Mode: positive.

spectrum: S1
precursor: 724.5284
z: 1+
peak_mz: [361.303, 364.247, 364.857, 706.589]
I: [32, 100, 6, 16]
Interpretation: Tentative composition C41H75NO7P+. Confidence 0.79. Elutes at 55.0 min.
Peak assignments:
m/z 364.247 C21H34NO4+

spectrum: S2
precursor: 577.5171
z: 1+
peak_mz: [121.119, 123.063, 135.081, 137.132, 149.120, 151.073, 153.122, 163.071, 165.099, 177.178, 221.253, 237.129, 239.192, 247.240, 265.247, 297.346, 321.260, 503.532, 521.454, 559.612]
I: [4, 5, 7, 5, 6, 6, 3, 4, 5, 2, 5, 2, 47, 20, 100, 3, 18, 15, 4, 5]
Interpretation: Ion formula C37H69O4+; adduct and structure open. This scan alone may not settle the call. Elutes at 55.2 min.

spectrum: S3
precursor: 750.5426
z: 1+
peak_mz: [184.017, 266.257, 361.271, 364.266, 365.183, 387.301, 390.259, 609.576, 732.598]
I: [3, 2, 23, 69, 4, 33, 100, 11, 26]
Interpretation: Tentative composition C43H77NO7P+. This scan alone may not settle the call. Elutes at 55.4 min.

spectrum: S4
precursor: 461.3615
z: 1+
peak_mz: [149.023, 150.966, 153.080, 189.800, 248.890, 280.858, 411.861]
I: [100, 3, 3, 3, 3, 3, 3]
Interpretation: Tentative composition C29H49O4+. Confidence 0.61. Elutes at 55.1 min.
Peak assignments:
m/z 149.023 C8H5O3+
Chance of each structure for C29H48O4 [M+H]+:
1-O-decyl 2-O-undecyl benzene-1,2-dicarboxylate, CCCCCCCCCCCOC(=O)c1ccccc1C(=O)OCCCCCCCCCC 16%
1-O-decyl 2-O-(9-methyldecyl) benzene-1,2-dicarboxylate, CCCCCCCCCCOC(=O)c1ccccc1C(=O)OCCCCCCCCC(C)C 5%
CCCCCCCCCCCCCCOC(=O)c1ccccc1C(=O)OC(C)CCC(C)C 4%
2-O-(8-methylnonyl) 1-O-undecyl benzene-1,2-dicarboxylate, CCCCCCCCCCCOC(=O)c1ccccc1C(=O)OCCCCCCCC(C)C 3%
not listed 72%

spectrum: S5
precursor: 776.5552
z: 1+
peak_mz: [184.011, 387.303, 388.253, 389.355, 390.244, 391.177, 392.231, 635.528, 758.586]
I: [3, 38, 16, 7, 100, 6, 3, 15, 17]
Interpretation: Tentative composition C45H79NO7P+. This scan alone may not settle the call. Confidence 0.70. Elutes at 54.9 min.
Peak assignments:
m/z 390.244 C26H32NO2+
m/z 387.303 C22H44O3P+

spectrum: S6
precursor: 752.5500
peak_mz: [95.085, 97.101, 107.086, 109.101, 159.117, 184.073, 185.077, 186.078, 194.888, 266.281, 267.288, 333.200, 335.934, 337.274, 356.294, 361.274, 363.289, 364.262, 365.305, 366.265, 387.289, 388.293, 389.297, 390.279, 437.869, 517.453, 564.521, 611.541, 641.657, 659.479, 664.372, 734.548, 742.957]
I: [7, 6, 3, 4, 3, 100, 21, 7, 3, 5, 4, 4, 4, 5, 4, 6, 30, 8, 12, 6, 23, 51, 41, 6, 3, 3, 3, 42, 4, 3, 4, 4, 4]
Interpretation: Fragments with one fitting formula: 97.101 C7H13+, 95.085 C7H11+. Elutes at 55.8 min.

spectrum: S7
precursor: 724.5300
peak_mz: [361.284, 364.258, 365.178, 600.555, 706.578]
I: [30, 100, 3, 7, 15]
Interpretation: Ion formula C41H75NO7P+; adduct and structure open. This scan alone may not settle the call. Elutes at 56.0 min.

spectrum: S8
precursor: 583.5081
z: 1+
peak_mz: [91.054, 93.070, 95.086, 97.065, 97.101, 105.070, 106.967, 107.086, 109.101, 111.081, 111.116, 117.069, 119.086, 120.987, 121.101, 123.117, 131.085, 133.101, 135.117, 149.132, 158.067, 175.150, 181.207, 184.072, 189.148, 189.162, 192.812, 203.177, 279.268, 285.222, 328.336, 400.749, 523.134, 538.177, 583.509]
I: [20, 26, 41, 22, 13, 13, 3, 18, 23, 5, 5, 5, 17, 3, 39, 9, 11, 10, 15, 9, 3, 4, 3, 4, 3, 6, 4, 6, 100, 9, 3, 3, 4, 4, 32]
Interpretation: Tentative composition C39H67O3+. Confidence 0.51. Elutes at 54.2 min.
Peak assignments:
m/z 583.509 C39H67O3+ precursor
m/z 285.222 C20H29O+
m/z 279.268 C19H35O+
m/z 149.132 C11H17+
m/z 135.117 C10H15+
m/z 133.101 C10H13+
m/z 131.085 C10H11+
m/z 123.117 C9H15+
m/z 121.101 C9H13+
m/z 119.086 C9H11+
m/z 117.069 C9H9+
m/z 111.116 C8H15+
m/z 111.081 C7H11O+
m/z 109.101 C8H13+
m/z 107.086 C8H11+
m/z 105.070 C8H9+
m/z 97.101 C7H13+
m/z 97.065 C6H9O+
m/z 95.086 C7H11+
m/z 93.070 C7H9+
m/z 91.054 C7H7+

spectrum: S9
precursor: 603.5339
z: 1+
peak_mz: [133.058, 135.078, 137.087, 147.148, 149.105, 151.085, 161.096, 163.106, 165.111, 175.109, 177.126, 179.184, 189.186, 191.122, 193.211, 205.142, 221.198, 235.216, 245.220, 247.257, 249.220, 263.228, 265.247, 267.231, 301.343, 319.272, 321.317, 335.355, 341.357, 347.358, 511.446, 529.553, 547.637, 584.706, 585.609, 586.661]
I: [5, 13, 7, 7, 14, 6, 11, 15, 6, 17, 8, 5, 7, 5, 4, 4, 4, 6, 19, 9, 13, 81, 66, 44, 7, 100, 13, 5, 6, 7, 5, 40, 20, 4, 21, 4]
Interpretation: Ion formula C39H71O4+; adduct and structure open. This scan alone may not settle the call. Elutes at 56.4 min.

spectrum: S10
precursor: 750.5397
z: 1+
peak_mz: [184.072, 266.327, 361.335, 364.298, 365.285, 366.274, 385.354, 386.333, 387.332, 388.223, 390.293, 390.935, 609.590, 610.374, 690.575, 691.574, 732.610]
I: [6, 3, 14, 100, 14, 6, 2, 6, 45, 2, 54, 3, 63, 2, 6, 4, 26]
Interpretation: Ion formula C43H77NO7P+; adduct and structure open. Likely class: Glycerophospholipids. This scan alone may not settle the call. Confidence 0.98. Elutes at 54.4 min.
Peak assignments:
m/z 365.285 C26H37O+
m/z 364.298 C19H43NO3P+
m/z 361.335 C24H43NO+•

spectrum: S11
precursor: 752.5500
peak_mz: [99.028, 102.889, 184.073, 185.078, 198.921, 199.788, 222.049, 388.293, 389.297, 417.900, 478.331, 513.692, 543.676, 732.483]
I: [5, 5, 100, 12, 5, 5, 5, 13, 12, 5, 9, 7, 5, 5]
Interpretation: Tentative composition C43H77NO7P+. What was isolated is the M+2 isotope of that ion. Confidence 0.67. Elutes at 54.6 min.

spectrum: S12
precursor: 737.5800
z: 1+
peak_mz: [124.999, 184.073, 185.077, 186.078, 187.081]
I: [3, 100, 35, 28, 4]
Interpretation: Tentative formulas, best first: C39H82N2O8P+ 0.29. Elutes at 56.3 min.

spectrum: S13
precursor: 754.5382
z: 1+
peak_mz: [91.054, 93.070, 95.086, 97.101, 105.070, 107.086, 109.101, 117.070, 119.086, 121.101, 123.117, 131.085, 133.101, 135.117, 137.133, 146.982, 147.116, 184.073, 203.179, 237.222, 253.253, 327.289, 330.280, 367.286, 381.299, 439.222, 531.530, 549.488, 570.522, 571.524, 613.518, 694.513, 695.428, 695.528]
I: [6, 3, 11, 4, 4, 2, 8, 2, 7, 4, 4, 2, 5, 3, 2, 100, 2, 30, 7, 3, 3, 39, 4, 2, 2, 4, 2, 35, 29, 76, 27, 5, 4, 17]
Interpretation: Ion formula C42H77NO8P+; adduct and structure open. Likely class: Glycerophospholipids. Confidence 0.97. Elutes at 54.1 min.
Peak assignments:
m/z 695.528 C40H74NO6P+•
m/z 613.518 C40H69O4+ loss of C2H8NO4P
m/z 571.524 C35H72O3P+ loss of C7H5NO5
m/z 549.488 C35H65O4+
m/z 439.222 C23H36O6P+
m/z 327.289 C20H39O3+
m/z 203.179 C15H23+
m/z 184.073 C5H15NO4P+
m/z 133.101 C10H13+
m/z 123.117 C9H15+
m/z 121.101 C9H13+
m/z 119.086 C9H11+
m/z 109.101 C8H13+
m/z 97.101 C7H13+
m/z 95.086 C7H11+
m/z 91.054 C7H7+

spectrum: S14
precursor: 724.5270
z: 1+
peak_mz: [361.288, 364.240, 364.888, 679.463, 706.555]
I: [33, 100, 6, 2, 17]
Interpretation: Tentative composition C41H75NO7P+. Likely class: Glycerophospholipids. This scan alone may not settle the call. Confidence 0.84. Elutes at 54.0 min.

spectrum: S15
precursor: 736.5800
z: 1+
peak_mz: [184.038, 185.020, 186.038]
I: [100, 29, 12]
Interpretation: Tentative composition C40H83NO8P+. This scan alone may not settle the call. Elutes at 55.3 min.

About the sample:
Sample origin: Mus musculus
Instrument: LTQ Orbitrap Velos
Study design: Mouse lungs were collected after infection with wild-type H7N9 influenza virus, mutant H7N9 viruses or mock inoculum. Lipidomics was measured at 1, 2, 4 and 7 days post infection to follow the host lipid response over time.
Time: 1 days
Method: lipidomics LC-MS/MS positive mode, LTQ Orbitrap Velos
Material: lung
Study: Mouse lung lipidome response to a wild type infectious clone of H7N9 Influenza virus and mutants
